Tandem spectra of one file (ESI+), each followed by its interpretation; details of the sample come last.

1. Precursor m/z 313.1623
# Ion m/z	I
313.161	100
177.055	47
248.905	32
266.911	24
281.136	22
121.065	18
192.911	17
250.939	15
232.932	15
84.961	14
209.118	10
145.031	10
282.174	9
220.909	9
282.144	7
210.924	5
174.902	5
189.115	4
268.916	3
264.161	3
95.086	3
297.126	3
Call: Ion formula probably C14H26NaO6+. This scan alone may not settle the call. Much of the strong signal is not assigned to this ion. Elutes at 3.2 min.

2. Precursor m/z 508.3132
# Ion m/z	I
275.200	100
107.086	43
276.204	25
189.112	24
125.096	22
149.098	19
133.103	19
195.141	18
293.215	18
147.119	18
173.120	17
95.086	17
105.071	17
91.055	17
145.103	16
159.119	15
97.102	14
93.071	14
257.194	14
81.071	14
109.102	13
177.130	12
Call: Small ions: 125.096 C8H13O+, 107.086 C8H11+, 97.102 C7H13+, 95.086 C7H11+, 93.071 C7H9+, 91.055 C7H7+, 81.071 C6H9+. Commonly read as 91.055 (benzyl or tropylium), though other structures fit. Elutes at 3.3 min.

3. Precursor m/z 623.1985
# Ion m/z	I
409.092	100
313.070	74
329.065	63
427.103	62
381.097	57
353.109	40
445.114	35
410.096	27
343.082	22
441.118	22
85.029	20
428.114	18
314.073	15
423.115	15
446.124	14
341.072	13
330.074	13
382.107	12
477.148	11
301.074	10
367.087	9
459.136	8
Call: C29H35O15+; most likely C29H34O15 as [M+H]+. No structure assigned. Elutes at 3.3 min.
Peak assignments: 459.136 C16H27O15+; 446.124 C22H22O10+•; 445.114 C22H21O10+; 441.118 C23H21O9+; 428.114 C15H24O14+•; 427.103 C22H19O9+; 423.115 C16H23O13+; 382.107 C21H18O7+•; 381.097 C21H17O7+; 367.087 C13H19O12+; 353.109 C13H21O11+; 343.082 C18H15O7+; 341.072 C11H17O12+; 330.074 C17H14O7+•; 329.065 C17H13O7+; 313.070 C17H13O6+; 85.029 C4H5O2+

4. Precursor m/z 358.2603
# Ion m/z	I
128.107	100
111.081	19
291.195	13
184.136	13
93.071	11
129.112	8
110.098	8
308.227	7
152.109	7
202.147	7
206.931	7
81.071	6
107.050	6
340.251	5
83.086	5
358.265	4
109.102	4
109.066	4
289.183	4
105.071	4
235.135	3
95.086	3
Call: Ion formula probably C19H36NO5+. This spectrum alone may not be enough to confirm it. Elutes at 3.3 min.
Peak assignments: 291.195 C18H27O3+ loss of CH9NO2; 111.081 C7H11O+; 107.050 C7H7O+; 93.071 C7H9+; 83.086 C6H11+; 81.071 C6H9+

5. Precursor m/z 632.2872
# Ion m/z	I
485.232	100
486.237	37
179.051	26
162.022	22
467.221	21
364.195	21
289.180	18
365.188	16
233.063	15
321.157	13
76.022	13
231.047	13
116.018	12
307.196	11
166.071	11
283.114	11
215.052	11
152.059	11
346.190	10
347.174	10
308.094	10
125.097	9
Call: C28H46N3O11S+; most likely C28H45N3O11S as [M+H]+. No structure assigned. This scan alone may not settle the call. Elutes at 3.3 min.
Peak assignments: 347.174 C22H23N2O2+; 346.190 C22H24N3O+; 321.157 C17H23NO5+•; 307.196 C15H31O4S+; 289.180 C18H25O3+; 179.051 C8H9N3S+•; 166.071 C5H12NO5+; 162.022 C5H8NO3S+; 152.059 C7H8N2O2+•; 76.022 C2H6NS+

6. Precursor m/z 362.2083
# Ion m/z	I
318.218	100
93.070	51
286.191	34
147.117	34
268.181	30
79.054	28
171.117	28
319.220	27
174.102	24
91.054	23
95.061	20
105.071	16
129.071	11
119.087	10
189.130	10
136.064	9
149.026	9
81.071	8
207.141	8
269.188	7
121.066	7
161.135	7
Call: Formula candidates: C19H28N3O4+, score 0.12. Mass differences fit CO2 to 318.218. Small ions: 171.117 C13H15+, 147.117 C11H15+, 95.061 C5H7N2+, 93.070 C7H9+, 91.054 C7H7+, 81.071 C6H9+, 79.054 C6H7+. Commonly read as 91.054 (benzyl or tropylium), though other structures fit. Elutes at 3.3 min.

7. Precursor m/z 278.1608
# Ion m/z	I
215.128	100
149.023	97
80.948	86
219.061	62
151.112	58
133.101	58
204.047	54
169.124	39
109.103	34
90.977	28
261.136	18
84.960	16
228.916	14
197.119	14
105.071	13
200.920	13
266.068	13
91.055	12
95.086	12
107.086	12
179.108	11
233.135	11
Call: C12H24NO6+; most likely C12H20O6 as [M+NH4]+. No structure assigned. Elutes at 3.3 min.

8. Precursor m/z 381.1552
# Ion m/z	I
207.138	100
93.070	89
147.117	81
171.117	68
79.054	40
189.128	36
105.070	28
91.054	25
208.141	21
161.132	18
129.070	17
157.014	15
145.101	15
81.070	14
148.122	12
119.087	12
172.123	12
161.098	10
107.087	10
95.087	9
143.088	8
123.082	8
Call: Ion formula probably C19H25O8+. Elutes at 3.3 min.
Peak assignments: 207.138 C13H19O2+; 189.128 C13H17O+; 171.117 C13H15+; 161.132 C12H17+; 157.014 C6H5O5+; 147.117 C11H15+; 145.101 C11H13+; 129.070 C10H9+; 105.070 C8H9+; 95.087 C7H11+; 93.070 C7H9+; 91.054 C7H7+; 81.070 C6H9+; 79.054 C6H7+

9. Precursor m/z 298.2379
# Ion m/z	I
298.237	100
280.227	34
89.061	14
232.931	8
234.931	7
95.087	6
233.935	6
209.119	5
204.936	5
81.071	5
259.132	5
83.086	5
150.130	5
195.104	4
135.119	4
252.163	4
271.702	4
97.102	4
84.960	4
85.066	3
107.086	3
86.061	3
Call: C17H32NO3+; most likely C17H31NO3 as [M+H]+. No structure assigned. Elutes at 3.3 min.

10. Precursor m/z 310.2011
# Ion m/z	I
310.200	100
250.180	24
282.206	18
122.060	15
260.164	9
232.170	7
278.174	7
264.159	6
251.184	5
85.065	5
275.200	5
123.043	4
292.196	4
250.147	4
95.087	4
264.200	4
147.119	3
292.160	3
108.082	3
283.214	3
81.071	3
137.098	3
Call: Ion formula probably C17H28NO4+. Elutes at 3.3 min.
Peak assignments: 310.200 C17H28NO4+ (precursor); 282.206 C16H28NO3+ loss of CO; 278.174 C16H24NO3+ loss of CH4O; 264.159 C15H22NO3+ loss of C2H6O; 260.164 C16H22NO2+ loss of CH6O2; 250.180 C15H24NO2+ loss of C2H4O2; 232.170 C15H22NO+ loss of C2H6O3; 122.060 C7H8NO+; 108.082 C7H10N+; 95.087 C7H11+; 85.065 C5H9O+; 81.071 C6H9+

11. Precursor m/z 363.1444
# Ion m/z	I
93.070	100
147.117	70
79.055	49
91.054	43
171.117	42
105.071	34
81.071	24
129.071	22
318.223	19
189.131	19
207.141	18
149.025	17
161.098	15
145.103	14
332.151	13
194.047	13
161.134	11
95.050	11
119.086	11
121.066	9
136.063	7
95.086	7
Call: Ion formula probably C19H23O7+. This ion alone may not settle the call. Elutes at 3.3 min.
Peak assignments: 171.117 C13H15+; 147.117 C11H15+; 121.066 C8H9O+; 119.086 C9H11+; 95.086 C7H11+; 95.050 C6H7O+; 93.070 C7H9+; 91.054 C7H7+; 81.071 C6H9+; 79.055 C6H7+

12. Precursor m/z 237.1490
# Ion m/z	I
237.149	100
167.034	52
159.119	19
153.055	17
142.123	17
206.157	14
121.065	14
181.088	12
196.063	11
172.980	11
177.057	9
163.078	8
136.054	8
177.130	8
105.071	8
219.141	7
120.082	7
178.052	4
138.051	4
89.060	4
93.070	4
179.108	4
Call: Small ions: 121.065 C8H9O+, 93.070 C7H9+, 89.060 C4H9O2+. Elutes at 3.3 min.

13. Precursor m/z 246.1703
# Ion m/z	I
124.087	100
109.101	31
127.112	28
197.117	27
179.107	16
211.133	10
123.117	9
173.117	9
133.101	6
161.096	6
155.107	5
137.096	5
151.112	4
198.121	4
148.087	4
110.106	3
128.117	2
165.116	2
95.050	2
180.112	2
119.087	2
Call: C12H24NO4+; most likely C12H20O4 as [M+NH4]+. No structure assigned. Elutes at 3.3 min.
Peak assignments: 211.133 C12H19O3+ loss of H2O + NH3; 197.117 C11H17O3+ loss of CH7NO; 179.107 C11H15O2+ loss of CH9NO2; 173.117 C9H17O3+ loss of C3H7NO; 161.096 C11H13O+ loss of CH11NO3; 155.107 C9H15O2+ loss of C3H9NO2; 151.112 C10H15O+ loss of C2H9NO3; 137.096 C9H13O+; 133.101 C10H13+; 127.112 C8H15O+; 123.117 C9H15+; 109.101 C8H13+

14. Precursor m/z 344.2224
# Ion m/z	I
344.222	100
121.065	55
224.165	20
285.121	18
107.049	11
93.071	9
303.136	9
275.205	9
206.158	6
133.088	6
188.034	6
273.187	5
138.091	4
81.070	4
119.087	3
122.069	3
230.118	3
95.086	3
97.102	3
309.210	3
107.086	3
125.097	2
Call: Ion formula probably C21H30NO3+. This scan alone may not settle the call. Elutes at 3.4 min.
Peak assignments: 344.222 C21H30NO3+ (precursor); 230.118 C14H16NO2+; 224.165 C13H22NO2+; 188.034 C10H6NO3+; 138.091 C8H12NO+; 125.097 C8H13O+; 121.065 C8H9O+; 107.086 C8H11+; 107.049 C7H7O+; 95.086 C7H11+; 93.071 C7H9+; 81.070 C6H9+

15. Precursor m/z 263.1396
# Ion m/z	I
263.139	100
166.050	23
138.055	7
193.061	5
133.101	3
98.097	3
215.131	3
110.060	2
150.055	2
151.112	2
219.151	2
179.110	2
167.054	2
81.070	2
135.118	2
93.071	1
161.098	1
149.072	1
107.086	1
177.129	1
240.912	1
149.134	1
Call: Ion formula probably C14H19N2O3+. This scan alone may not settle the call. Elutes at 3.4 min.
Peak assignments: 263.139 C14H19N2O3+ (precursor); 219.151 C13H19N2O+ loss of CO2; 193.061 C9H9N2O3+ loss of C5H10; 166.050 C8H8NO3+ loss of C6H11N; 151.112 C10H15O+; 150.055 C8H8NO2+; 138.055 C7H8NO2+; 133.101 C10H13+; 110.060 C6H8NO+; 98.097 C6H12N+; 93.071 C7H9+; 81.070 C6H9+
Ranked candidates for C14H18N2O3 [M+H]+: Methohexital, C=CCC1(C(C)C#CCC)C(=O)NC(=O)N(C)C1=O, p=0.35; something else, p=0.65

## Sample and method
Source: Zea mays
Mass spectrometer: Q-Exactive
Preparation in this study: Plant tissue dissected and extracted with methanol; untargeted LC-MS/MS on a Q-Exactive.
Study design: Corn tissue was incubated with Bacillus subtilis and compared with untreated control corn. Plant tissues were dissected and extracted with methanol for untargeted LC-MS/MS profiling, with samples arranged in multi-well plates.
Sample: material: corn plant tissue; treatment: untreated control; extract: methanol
Title: Corn-Bacillus Interaction V
Accession: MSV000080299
